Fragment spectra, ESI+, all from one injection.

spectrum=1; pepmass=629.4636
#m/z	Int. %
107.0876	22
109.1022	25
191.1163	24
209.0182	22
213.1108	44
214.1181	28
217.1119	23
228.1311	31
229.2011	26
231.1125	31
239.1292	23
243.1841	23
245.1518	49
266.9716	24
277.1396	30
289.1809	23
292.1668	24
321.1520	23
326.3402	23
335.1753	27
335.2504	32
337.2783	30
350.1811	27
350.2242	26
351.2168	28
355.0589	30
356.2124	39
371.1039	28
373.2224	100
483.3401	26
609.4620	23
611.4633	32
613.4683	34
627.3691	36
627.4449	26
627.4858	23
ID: Precursor loses HF to 609.4620. By mass alone: 109.1022 C8H13+. Formula: undetermined. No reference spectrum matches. RT 491 s.

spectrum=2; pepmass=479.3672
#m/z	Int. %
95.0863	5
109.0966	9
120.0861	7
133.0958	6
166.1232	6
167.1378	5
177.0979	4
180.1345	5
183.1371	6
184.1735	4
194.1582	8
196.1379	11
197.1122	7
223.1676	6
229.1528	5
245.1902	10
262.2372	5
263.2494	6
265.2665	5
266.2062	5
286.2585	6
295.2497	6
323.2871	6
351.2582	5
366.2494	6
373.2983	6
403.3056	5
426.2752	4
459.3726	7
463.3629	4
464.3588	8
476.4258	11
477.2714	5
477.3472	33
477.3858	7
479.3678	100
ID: By mass alone: 133.0958 C5H13N2O2+, 95.0863 C7H11+. Formula: undetermined. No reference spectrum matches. RT 512 s.

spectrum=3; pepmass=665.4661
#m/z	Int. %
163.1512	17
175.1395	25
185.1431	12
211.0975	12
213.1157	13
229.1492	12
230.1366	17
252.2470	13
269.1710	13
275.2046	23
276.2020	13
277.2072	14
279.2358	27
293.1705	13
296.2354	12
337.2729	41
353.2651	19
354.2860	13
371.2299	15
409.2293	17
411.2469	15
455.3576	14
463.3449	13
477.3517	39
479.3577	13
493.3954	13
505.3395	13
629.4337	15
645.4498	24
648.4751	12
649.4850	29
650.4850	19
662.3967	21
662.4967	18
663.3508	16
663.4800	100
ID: Tentative composition C36H66NaO9+. This ion alone may not settle the call. RT 496 s.

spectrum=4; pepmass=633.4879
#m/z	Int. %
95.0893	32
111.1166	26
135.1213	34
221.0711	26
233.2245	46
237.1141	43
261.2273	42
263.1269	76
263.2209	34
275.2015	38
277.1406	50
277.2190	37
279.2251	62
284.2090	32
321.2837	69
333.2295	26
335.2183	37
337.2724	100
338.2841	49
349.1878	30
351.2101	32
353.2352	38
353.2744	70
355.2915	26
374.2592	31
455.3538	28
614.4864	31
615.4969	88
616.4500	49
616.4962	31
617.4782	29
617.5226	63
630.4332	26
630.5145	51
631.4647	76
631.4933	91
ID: By mass alone: 111.1166 C8H15+. Formula: undetermined. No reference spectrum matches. RT 511 s.

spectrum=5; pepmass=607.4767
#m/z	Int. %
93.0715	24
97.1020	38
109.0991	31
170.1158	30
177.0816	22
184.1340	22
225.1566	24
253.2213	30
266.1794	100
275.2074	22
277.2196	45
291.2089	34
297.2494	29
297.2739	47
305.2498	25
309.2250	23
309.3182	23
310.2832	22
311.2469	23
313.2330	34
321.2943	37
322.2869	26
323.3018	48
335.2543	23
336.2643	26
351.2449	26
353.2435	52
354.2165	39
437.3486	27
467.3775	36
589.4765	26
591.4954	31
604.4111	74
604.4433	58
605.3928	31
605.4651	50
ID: By mass alone: 97.1020 C7H13+, 93.0715 C7H9+. Formula: undetermined. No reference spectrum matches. RT 521 s.

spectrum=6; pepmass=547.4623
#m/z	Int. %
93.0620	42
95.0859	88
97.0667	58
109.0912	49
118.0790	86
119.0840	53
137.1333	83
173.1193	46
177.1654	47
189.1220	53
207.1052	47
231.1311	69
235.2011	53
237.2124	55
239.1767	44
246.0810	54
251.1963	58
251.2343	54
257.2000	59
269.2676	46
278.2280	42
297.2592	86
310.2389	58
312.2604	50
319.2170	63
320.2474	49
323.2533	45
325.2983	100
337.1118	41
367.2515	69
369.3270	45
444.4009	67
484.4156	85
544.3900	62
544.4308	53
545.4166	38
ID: By mass alone: 137.1333 C10H17+, 95.0859 C7H11+. Formula: undetermined. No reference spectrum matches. RT 547 s.

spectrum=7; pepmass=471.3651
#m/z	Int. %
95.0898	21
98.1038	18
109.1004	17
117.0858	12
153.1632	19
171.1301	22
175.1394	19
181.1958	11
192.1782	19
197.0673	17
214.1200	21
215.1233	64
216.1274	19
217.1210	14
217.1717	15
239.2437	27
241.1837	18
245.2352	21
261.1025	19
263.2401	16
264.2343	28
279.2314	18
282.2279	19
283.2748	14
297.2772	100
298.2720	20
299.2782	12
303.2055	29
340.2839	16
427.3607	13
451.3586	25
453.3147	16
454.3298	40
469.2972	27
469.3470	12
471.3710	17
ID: Precursor loses HF to 451.3586. By mass alone: 153.1632 C11H21+. Formula: undetermined. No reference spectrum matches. RT 497 s.

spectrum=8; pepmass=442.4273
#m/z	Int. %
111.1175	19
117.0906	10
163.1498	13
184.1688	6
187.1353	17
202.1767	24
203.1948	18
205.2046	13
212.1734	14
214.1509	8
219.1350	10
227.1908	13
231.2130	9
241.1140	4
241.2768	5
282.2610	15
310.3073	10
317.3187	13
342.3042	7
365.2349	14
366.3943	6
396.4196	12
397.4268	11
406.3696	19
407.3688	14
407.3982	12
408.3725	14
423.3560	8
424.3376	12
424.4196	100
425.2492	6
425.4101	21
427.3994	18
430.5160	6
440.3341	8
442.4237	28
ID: Tentative composition C27H56NO3+. RT 537 s.

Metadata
Source: Homo sapiens
Mass spectrometer: maXis
Method: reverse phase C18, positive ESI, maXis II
Clinical group: deceased
Extract: 80% methanol
Material: skin swab
Treatment: decomposition of donor body outdoors
Dataset: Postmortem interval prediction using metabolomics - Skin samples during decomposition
